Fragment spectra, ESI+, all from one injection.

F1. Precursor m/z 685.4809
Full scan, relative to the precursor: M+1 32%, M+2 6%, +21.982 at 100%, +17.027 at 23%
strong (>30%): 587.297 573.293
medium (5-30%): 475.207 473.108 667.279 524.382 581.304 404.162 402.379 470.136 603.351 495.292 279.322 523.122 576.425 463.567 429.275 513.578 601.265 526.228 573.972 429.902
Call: Ion formula probably C38H70O8P+. A better scan would help confirm this. Some main peaks are unassigned, so the spectrum may be mixed. It comes off at 42.1 min. CE 35.

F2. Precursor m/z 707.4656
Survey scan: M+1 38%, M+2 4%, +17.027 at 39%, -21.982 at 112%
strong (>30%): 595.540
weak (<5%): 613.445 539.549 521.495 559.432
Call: Ion formula probably C38H69NaO8P+. Another ion of the same compound would help confirm this. Some main peaks are unassigned, so the spectrum may be mixed. It comes off at 42.2 min. CE 35.

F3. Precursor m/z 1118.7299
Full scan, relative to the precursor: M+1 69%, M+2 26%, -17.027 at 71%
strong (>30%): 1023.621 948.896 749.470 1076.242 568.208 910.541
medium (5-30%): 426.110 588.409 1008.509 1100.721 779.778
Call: Ion formula probably C60H96N9O11+. Another ion of the same compound would help confirm this. It comes off at 42.2 min. CE 35.
Annotated peaks: 1023.621 C57H83N8O9+ (loss of C3H13NO2) | 1100.721 C60H94N9O10+ (loss of H2O)

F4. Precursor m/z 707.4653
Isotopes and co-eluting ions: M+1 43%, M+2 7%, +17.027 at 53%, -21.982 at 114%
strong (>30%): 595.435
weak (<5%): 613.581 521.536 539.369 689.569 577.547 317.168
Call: A weak lead: PA 35:3, C38H69O8P, [M+Na]+. Another ion of the same compound would help confirm this. It comes off at 42.2 min. CE 35.

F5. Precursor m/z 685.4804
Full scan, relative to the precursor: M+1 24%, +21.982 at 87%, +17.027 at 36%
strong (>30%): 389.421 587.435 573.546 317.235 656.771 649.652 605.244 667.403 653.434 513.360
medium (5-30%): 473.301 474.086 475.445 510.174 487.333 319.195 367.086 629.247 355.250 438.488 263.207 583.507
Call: Ion formula probably C38H70O8P+. A better scan would help confirm this. Some main peaks are unassigned, so the spectrum may be mixed. It comes off at 42.2 min. CE 35.

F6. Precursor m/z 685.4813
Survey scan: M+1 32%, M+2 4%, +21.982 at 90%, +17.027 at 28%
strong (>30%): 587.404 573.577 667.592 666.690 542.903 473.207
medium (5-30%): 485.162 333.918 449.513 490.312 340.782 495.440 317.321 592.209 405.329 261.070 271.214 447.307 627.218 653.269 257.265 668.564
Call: Ion formula probably C38H70O8P+. A better scan would help confirm this. Some main peaks are unassigned, so the spectrum may be mixed. It comes off at 42.2 min. CE 35.

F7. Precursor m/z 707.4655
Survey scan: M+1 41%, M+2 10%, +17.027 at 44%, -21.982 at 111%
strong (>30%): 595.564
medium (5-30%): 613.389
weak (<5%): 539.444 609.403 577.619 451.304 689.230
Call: Ion formula probably C38H69NaO8P+. Another ion of the same compound would help confirm this. Some main peaks are unassigned, so the spectrum may be mixed. It comes off at 42.2 min. CE 35.

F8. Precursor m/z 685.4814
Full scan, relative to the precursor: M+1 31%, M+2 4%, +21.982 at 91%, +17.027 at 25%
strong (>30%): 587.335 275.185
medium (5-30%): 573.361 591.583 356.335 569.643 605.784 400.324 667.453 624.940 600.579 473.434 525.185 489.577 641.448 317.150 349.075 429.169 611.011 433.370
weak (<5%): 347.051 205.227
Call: Ion formula probably C38H70O8P+. A better scan would help confirm this. Some main peaks are unassigned, so the spectrum may be mixed. It comes off at 42.2 min. CE 35.

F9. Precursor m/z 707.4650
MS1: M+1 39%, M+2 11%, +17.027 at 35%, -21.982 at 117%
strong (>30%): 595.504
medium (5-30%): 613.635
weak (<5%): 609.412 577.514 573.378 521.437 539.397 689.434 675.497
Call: Ion formula probably C38H69NaO8P+. Another ion of the same compound would help confirm this. Some main peaks are unassigned, so the spectrum may be mixed. It comes off at 42.3 min. CE 35.

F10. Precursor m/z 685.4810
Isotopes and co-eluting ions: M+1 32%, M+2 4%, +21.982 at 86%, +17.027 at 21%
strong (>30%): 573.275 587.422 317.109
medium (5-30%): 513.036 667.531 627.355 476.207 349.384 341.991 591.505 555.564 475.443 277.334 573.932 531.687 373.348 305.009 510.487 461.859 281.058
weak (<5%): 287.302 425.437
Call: Ion formula probably C38H70O8P+. A better scan would help confirm this. Some main peaks are unassigned, so the spectrum may be mixed. It comes off at 42.3 min. CE 35.

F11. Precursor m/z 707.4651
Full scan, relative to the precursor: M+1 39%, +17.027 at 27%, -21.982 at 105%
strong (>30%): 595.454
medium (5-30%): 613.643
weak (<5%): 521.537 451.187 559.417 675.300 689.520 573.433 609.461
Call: Ion formula probably C38H69NaO8P+. Another ion of the same compound would help confirm this. It comes off at 42.3 min. CE 35.

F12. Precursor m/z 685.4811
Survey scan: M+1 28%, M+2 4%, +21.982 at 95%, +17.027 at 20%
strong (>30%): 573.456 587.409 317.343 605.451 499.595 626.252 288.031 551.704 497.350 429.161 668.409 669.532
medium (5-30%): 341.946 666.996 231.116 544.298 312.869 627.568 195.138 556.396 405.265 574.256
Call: Ion formula probably C38H70O8P+. A better scan would help confirm this. Some main peaks are unassigned, so the spectrum may be mixed. It comes off at 42.3 min. CE 35.

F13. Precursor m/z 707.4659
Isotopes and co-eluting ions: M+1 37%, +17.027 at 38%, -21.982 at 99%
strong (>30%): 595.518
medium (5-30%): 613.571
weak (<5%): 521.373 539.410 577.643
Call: Ion formula probably C38H69NaO8P+. Another ion of the same compound would help confirm this. Some main peaks are unassigned, so the spectrum may be mixed. It comes off at 42.3 min. CE 35.

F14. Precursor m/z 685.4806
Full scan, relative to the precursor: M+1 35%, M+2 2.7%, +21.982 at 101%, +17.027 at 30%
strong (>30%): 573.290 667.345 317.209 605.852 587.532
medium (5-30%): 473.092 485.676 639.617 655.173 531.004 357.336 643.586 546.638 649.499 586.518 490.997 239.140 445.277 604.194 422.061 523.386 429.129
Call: Ion formula probably C38H70O8P+. A better scan would help confirm this. Some main peaks are unassigned, so the spectrum may be mixed. It comes off at 42.3 min. CE 35.

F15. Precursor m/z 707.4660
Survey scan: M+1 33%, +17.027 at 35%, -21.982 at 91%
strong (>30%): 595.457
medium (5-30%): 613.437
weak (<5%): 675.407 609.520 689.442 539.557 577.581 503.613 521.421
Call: Ion formula probably C38H69NaO8P+. Another ion of the same compound would help confirm this. It comes off at 42.4 min. CE 35.

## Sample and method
Species named by the depositors: Brassica oleracea var. capitata
Acquired on: LTQ-FT (Thermo Fisher Scientific)
Run details: organism: Brassica oleracea var. capitata; cultivar: Hatukoi; tissue: leaf
Dataset: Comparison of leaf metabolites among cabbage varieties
